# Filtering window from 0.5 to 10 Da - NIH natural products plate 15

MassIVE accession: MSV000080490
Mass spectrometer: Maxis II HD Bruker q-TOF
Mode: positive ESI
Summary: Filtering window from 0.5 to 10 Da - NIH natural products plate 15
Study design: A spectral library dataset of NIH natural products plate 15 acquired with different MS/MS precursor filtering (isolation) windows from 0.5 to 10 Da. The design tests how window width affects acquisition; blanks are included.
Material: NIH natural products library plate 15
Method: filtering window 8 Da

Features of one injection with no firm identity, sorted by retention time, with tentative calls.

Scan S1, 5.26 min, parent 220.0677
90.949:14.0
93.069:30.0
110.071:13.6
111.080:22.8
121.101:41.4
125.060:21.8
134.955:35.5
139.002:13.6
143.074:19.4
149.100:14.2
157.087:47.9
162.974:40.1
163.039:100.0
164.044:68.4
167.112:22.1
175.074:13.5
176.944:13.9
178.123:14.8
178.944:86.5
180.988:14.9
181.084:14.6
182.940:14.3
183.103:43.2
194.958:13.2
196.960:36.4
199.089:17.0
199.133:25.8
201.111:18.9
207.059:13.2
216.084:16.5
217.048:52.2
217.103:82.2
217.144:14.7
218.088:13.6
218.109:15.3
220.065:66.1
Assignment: Low-mass fragments fit 110.071 C5H8N3+.

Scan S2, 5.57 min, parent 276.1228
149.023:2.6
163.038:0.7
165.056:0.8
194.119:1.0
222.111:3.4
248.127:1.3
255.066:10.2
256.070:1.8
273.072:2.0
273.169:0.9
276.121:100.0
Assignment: Tentative composition C13H19NNaO4+. Another ion of the same compound would help confirm this.

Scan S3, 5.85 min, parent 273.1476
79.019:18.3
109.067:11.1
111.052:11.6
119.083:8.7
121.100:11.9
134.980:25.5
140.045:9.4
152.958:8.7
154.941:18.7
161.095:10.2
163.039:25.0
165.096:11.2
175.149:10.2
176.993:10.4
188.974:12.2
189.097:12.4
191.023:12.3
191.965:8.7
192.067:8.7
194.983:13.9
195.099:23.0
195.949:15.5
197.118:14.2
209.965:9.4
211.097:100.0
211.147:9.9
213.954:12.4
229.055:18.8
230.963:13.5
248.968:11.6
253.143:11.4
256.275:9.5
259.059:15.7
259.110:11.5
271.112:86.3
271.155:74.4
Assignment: The ion is C15H22NaO3+. Another ion of the same compound would help confirm this. Some main peaks are unassigned, so the spectrum may be mixed.
